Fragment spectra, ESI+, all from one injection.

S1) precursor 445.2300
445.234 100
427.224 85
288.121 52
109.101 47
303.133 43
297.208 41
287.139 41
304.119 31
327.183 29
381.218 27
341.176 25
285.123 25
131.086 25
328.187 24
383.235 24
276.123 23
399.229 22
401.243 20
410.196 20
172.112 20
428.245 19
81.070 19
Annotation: Mass differences fit CO2 to 401.243. Small ions: 172.112 C12H14N+, 131.086 C10H11+, 109.101 C8H13+, 81.070 C6H9+. It comes off at 152 s.

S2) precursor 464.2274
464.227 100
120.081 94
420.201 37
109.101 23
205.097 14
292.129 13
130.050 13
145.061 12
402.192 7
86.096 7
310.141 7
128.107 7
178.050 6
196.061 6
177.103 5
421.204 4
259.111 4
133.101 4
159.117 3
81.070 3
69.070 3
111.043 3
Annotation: Small ions: 145.061 C5H9N2O3+, 130.050 C5H8NO3+, 128.107 C7H14NO+, 120.081 C8H10N+, 109.101 C8H13+, 86.096 C5H12N+. It comes off at 144 s.

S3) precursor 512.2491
329.175 100 C20H25O4+
131.086 99 C10H11+
512.249 92 precursor
125.096 89 C8H13O+
159.081 51 C11H11O+
148.061 47 C5H10NO4+
311.163 46
133.101 45 C10H13+
255.174 44 C18H23O+
283.169 43 C19H23O2+
458.218 40 C25H32NO7+
265.159 28 C19H21O+
143.086 24 C11H11+
237.164 23 C18H21+
130.050 22 C5H8NO3+
290.138 22 C16H20NO4+
161.096 20 C11H13O+
412.213 19 C24H30NO5+
145.101 19 C11H13+
181.101 18 C14H13+
84.045 18 C4H6NO+
227.178 18 C17H23+
Annotation: Ion formula probably C25H38NO10+. It comes off at 142 s.

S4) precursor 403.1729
403.171 100 precursor
201.089 75 C11H14NaO2+
229.084 66 C12H14NaO3+
371.147 66 C19H24NaO6+
385.163 30 C20H26NaO6+
109.101 22 C8H13+
243.198 22
316.227 19
384.254 18
352.228 13
344.222 12
287.125 12 C15H20NaO4+
138.029 10
385.257 9
342.244 8
260.103 8 C13H17NaO4+•
180.075 7
372.149 7
244.201 7
242.116 6
357.166 6 C19H26NaO5+
317.230 6
Annotation: Ion formula probably C20H28NaO7+. It comes off at 150 s.

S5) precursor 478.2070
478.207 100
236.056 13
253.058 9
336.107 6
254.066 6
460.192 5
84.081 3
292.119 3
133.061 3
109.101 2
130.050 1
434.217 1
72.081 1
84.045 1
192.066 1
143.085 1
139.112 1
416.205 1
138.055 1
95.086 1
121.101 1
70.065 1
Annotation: Ranked ion formulas (unconfirmed): C24H32NO9+, score 0.74. If C24H32NO9+: fragments: 434.217 C23H32NO7+, 416.205 C23H30NO6+, 336.107 C16H18NO7+, 292.119 C15H18NO5+, 254.066 C11H12NO6+, 236.056 C11H10NO5+, 192.066 C10H10NO3+, 143.085 C11H11+, 139.112 C9H15O+, 121.101 C9H13+, 109.101 C8H13+, 95.086 C7H11+. It comes off at 140 s.

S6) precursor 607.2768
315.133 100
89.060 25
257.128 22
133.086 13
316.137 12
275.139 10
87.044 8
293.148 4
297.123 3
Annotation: Small ions: 133.086 C6H13O3+, 89.060 C4H9O2+, 87.044 C4H7O2+. It comes off at 143 s.

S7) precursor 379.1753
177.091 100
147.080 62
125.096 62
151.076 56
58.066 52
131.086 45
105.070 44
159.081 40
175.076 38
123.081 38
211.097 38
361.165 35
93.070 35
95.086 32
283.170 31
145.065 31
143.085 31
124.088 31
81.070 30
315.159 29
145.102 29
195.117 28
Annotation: Ranked ion formulas (unconfirmed): C21H23N4O3+, score 0.30. Mass differences fit H2O to 361.165, CH2O2 + H2O to 315.159. Small ions: 145.102 C11H13+, 143.085 C11H11+, 131.086 C10H11+, 125.096 C8H13O+, 123.081 C8H11O+, 105.070 C8H9+, 95.086 C7H11+, 93.070 C7H9+, 81.070 C6H9+, 58.066 C3H8N+. It comes off at 150 s.

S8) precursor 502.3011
502.301 100 precursor
484.291 24 C25H42NO8+
236.149 19 C10H22NO5+
137.060 12 C8H9O2+
100.112 10 C6H14N+
58.066 9 C3H8N+
144.102 7 C7H14NO2+
485.294 4
162.113 4 C7H16NO3+
249.148 3 C15H21O3+
60.081 3 C3H10N+
267.159 2 C15H23O4+
203.143 2 C14H19O+
111.044 2 C6H7O2+
237.153 1
175.148 1 C13H19+
107.086 1 C8H11+
218.140 1 C10H20NO4+
213.128 1
185.133 1
221.153 1
55.018 1
Annotation: Ion formula probably C25H44NO9+. It comes off at 152 s.

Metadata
Source given for the study: environmental samples
Mass spectrometer: Q Exactive
Study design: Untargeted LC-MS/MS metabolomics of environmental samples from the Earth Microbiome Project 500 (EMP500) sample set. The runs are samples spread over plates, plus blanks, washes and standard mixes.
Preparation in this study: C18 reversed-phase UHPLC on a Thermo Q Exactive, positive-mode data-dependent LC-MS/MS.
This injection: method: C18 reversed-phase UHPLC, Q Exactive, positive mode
Dataset: EMP 500 Metabolomics
